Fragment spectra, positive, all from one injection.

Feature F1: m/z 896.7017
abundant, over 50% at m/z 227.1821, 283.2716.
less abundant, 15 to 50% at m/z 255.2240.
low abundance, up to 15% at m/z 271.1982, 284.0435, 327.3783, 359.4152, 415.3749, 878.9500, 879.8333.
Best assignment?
Best ion formula, uncertain: C48H98NO13+. A better scan would help confirm this. Some main peaks are unassigned, so the spectrum may be mixed. tR 50.5 min.

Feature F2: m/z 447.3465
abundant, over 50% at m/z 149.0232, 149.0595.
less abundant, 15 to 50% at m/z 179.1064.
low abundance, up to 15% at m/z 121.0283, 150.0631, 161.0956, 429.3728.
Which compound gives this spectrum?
Best ion formula, uncertain: C28H47O4+. Confidence 0.84. tR 49.4 min.
Peak assignments: 179.1064: C11H15O2+; 161.0956: C11H13O+; 149.0595: C9H9O2+; 149.0232: C8H5O3+; 121.0283: C7H5O2+

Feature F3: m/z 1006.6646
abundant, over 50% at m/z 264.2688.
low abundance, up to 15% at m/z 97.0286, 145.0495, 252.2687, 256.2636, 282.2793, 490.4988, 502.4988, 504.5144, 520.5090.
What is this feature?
Tentatively iGb3Cer d18:1/16:0, CCCCCCCCCCCCCC=CC(O)C(COC1OC(CO)C(OC2OC(CO)C(O)C(OC3OC(CO)C(O)C(O)C3O)C2O)C(O)C1O)NC(=O)CCCCCCCCCCCCCCC or a related isomer (C52H97NO18, [M+H-H2O]+). Class: Sphingolipids. Confidence 0.53. tR 50.3 min.
Ranked candidates for C52H97NO18 [M+H-H2O]+: CCCCCCCCCCCCCC=CC(O)C(COC1OC(CO)C(OC2OC(CO)C(OC3OC(CO)C(O)C(O)C3O)C(O)C2O)C(O)C1O)NC(=O)CCCCCCCCCCCCCCC (0.24); iGb3Cer d18:1/16:0, CCCCCCCCCCCCCC=CC(O)C(COC1OC(CO)C(OC2OC(CO)C(O)C(OC3OC(CO)C(O)C(O)C3O)C2O)C(O)C1O)NC(=O)CCCCCCCCCCCCCCC (0.06); CCCCCCCCCCCCCC=CC(O)C(COC1OC(COC2OC(COC3OC(CO)C(O)C(O)C3O)C(O)C(O)C2O)C(O)C(O)C1O)NC(=O)CCCCCCCCCCCCCCC (0.04); other (0.66)
Peak assignments: 504.5144: C34H66NO+; 502.4988: C34H64NO+; 282.2793: C18H36NO+; 264.2688: C18H34N+; 252.2687: C17H34N+

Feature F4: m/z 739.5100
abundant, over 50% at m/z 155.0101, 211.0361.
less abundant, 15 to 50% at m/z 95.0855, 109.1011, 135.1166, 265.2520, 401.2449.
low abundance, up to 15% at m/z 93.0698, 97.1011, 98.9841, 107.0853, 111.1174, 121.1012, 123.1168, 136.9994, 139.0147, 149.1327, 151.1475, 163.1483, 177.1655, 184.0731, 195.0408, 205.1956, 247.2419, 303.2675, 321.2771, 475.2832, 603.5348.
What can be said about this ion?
Fragments with one fitting formula: 149.1327 C11H17+, 135.1166 C10H15+, 123.1168 C9H15+, 121.1012 C9H13+, 109.1011 C8H13+, 107.0853 C8H11+, 97.1011 C7H13+, 95.0855 C7H11+. tR 50.1 min.

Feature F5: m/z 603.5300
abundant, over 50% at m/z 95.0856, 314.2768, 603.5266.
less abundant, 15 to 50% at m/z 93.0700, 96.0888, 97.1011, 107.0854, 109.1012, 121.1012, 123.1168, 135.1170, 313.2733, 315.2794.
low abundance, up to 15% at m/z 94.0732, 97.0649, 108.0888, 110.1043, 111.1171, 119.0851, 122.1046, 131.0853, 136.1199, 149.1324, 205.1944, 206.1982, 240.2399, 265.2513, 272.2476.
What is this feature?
Fragments with one fitting formula: 149.1324 C11H17+, 135.1170 C10H15+, 131.0853 C10H11+, 123.1168 C9H15+, 121.1012 C9H13+, 119.0851 C9H11+, 111.1171 C8H15+, 109.1012 C8H13+, 107.0854 C8H11+, 97.1011 C7H13+, 95.0856 C7H11+, 93.0700 C7H9+. tR 50.1 min.

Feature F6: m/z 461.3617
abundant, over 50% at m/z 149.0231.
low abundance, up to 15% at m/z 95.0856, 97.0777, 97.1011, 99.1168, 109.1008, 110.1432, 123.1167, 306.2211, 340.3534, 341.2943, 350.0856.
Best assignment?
Tentatively 1-O-decyl 2-O-(9-methyldecyl) benzene-1,2-dicarboxylate, CCCCCCCCCCOC(=O)c1ccccc1C(=O)OCCCCCCCCC(C)C or a related isomer (C29H48O4, [M+H]+). Class: Benzene and substituted derivatives. Confidence 0.51. tR 49.5 min.
Ranked candidates for C29H48O4 [M+H]+: 1-O-decyl 2-O-undecyl benzene-1,2-dicarboxylate, CCCCCCCCCCCOC(=O)c1ccccc1C(=O)OCCCCCCCCCC (0.25); CCCCCCCCCCCCCCOC(=O)c1ccccc1C(=O)OC(C(C)C)C(C)C (0.04); 2-O-heptan-2-yl 1-O-tetradecyl benzene-1,2-dicarboxylate, CCCCCCCCCCCCCCOC(=O)c1ccccc1C(=O)OC(C)CCCCC (0.03); 1-O-decyl 2-O-(9-methyldecyl) benzene-1,2-dicarboxylate, CCCCCCCCCCOC(=O)c1ccccc1C(=O)OCCCCCCCCC(C)C (0.03); other (0.65)
Peak assignments: 149.0231: C8H5O3+; 123.1167: C9H15+; 109.1008: C8H13+; 95.0856: C7H11+

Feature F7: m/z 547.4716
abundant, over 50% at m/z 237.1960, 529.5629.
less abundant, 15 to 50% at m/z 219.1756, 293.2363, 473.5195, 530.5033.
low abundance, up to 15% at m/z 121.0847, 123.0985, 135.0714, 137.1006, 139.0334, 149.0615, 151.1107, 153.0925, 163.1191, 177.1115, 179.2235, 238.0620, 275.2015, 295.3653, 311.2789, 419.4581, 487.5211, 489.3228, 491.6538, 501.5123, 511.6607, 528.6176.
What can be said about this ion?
Best ion formula, uncertain: C35H63O4+. Some main peaks are unassigned, so the spectrum may be mixed. tR 50.3 min.

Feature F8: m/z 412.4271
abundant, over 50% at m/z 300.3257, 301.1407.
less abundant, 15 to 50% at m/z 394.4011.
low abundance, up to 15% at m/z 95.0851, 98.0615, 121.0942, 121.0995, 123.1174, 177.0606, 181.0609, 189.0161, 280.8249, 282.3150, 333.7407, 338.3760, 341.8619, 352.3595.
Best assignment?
Fragments with one fitting formula: 123.1174 C9H15+, 95.0851 C7H11+. tR 49.6 min.

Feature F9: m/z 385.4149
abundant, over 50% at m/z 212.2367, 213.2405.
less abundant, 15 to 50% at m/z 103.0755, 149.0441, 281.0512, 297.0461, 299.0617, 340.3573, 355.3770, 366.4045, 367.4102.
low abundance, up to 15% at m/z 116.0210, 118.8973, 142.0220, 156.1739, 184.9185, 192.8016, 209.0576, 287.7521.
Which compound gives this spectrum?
Mass differences fit C2H7N to 340.3573. Fragments with one fitting formula: 156.1739 C10H22N+. tR 49.6 min.

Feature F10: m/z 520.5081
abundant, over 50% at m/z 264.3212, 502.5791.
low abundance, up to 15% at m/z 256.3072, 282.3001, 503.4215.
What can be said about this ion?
Ion formula C34H66NO2+; adduct and structure open. A better scan would help confirm this. Some main peaks are unassigned, so the spectrum may be mixed. tR 50.4 min.

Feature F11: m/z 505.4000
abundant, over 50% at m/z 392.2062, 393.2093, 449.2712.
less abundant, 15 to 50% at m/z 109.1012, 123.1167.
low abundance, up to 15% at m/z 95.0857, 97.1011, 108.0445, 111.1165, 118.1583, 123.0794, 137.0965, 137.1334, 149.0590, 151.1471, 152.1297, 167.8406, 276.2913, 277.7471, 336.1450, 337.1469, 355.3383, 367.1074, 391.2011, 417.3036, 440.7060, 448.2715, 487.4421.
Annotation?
Fragments with one fitting formula: 137.1334 C10H17+, 123.1167 C9H15+, 111.1165 C8H15+, 109.1012 C8H13+, 97.1011 C7H13+, 95.0857 C7H11+. tR 49.9 min.

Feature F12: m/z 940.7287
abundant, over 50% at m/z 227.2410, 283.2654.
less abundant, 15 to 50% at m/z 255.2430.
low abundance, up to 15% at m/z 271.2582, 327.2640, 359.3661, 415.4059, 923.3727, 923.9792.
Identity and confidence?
Ion formula C50H102NO14+; adduct and structure open. A better scan would help confirm this. tR 49.6 min.

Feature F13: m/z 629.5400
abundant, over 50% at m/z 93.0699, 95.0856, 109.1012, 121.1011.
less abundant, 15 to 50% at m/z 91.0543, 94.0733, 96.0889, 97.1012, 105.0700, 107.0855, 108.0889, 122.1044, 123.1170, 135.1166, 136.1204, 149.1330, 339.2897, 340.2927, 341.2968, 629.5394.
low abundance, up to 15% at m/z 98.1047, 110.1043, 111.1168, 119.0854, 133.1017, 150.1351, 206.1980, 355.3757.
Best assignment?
Fragments with one fitting formula: 149.1330 C11H17+, 135.1166 C10H15+, 133.1017 C10H13+, 123.1170 C9H15+, 121.1011 C9H13+, 119.0854 C9H11+, 111.1168 C8H15+, 109.1012 C8H13+, 107.0855 C8H11+, 105.0700 C8H9+, 97.1012 C7H13+, 95.0856 C7H11+, 93.0699 C7H9+, 91.0543 C7H7+. tR 50.7 min.

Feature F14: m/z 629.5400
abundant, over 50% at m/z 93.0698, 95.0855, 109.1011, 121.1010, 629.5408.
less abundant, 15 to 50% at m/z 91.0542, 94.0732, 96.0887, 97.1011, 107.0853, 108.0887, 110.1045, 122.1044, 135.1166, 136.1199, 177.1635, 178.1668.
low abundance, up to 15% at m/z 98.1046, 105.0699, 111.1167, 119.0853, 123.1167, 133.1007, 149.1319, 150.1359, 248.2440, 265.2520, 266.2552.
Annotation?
Fragments with one fitting formula: 149.1319 C11H17+, 135.1166 C10H15+, 133.1007 C10H13+, 123.1167 C9H15+, 121.1010 C9H13+, 119.0853 C9H11+, 111.1167 C8H15+, 109.1011 C8H13+, 107.0853 C8H11+, 105.0699 C8H9+, 97.1011 C7H13+, 95.0855 C7H11+, 93.0698 C7H9+, 91.0542 C7H7+. tR 49.6 min.

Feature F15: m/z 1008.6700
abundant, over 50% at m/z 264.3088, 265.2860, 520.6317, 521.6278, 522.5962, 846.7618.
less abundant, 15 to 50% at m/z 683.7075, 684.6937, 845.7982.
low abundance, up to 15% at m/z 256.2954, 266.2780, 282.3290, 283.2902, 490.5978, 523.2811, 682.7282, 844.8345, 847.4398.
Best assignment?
Best ion formula, uncertain: C52H96NO17+. The selected precursor is its M+2 isotope peak. tR 50.5 min.

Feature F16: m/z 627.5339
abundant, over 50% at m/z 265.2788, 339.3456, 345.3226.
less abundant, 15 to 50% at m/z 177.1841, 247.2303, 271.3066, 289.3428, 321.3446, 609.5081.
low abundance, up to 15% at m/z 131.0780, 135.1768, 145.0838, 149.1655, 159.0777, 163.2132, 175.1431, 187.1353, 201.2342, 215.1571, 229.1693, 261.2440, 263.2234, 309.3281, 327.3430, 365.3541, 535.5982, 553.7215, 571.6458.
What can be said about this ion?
Ion formula C41H71O4+; adduct and structure open. A better scan would help confirm this. Some main peaks are unassigned, so the spectrum may be mixed. tR 49.4 min.

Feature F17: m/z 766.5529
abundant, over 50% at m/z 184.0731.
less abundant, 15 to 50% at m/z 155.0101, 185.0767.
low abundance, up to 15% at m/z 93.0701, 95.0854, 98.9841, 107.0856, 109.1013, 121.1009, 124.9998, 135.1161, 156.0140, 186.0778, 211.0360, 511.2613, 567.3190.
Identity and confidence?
Tentatively the lipid PE 35:0;O2 (C40H80NO10P, [M+H]+). Confidence 0.64. tR 50.2 min.
Peak assignments: 211.0360: C6H12O6P+; 184.0731: C5H15NO4P+; 155.0101: C3H8O5P+; 124.9998: C2H6O4P+; 109.1013: C8H13+; 98.9841: H4O4P+; 95.0854: C7H11+

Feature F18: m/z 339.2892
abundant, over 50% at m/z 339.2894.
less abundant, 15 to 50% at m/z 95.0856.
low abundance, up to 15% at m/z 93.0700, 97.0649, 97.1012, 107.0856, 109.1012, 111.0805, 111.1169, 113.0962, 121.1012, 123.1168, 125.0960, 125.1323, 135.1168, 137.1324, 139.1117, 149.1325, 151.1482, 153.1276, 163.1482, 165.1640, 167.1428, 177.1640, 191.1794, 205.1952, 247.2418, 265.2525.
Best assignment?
C21H39O3+; most likely C21H40O4 as [M+H-H2O]+. No structure assigned. Confidence 0.84. tR 49.4 min.
Peak assignments: 339.2894: C21H39O3+ (precursor); 265.2525: C18H33O+; 247.2418: C18H31+; 205.1952: C15H25+; 191.1794: C14H23+; 177.1640: C13H21+; 167.1428: C11H19O+; 165.1640: C12H21+; 163.1482: C12H19+; 153.1276: C10H17O+; 151.1482: C11H19+; 149.1325: C11H17+; 139.1117: C9H15O+; 137.1324: C10H17+; 135.1168: C10H15+; 125.1323: C9H17+; 125.0960: C8H13O+; 123.1168: C9H15+; 121.1012: C9H13+; 113.0962: C7H13O+; 111.1169: C8H15+; 111.0805: C7H11O+; 109.1012: C8H13+; 107.0856: C8H11+; 97.1012: C7H13+; 97.0649: C6H9O+; 95.0856: C7H11+; 93.0700: C7H9+

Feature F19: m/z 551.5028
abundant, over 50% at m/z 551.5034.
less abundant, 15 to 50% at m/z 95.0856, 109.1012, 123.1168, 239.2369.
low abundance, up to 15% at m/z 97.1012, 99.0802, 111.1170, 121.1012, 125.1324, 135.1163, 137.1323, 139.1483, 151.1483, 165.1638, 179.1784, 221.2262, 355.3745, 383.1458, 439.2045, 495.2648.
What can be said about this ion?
Ion formula C35H67O4+; adduct and structure open. Class: Glycerolipids. Confidence 1.00. tR 49.4 min.
Peak assignments: 551.5034: C35H67O4+ (precursor); 239.2369: C16H31O+; 221.2262: C16H29+; 165.1638: C12H21+; 151.1483: C11H19+; 137.1323: C10H17+; 125.1324: C9H17+; 123.1168: C9H15+; 111.1170: C8H15+; 109.1012: C8H13+; 97.1012: C7H13+; 95.0856: C7H11+

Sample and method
Organism or sample type: Homo sapiens
Instrument: LTQ Orbitrap Velos
Sample: material: primary human airway epithelial cells; method: lipidomics LC-MS/MS positive mode, HSS T3 column, LTQ Orbitrap Velos; treatment: icMERS-CoV infection; time: 0 h
Study: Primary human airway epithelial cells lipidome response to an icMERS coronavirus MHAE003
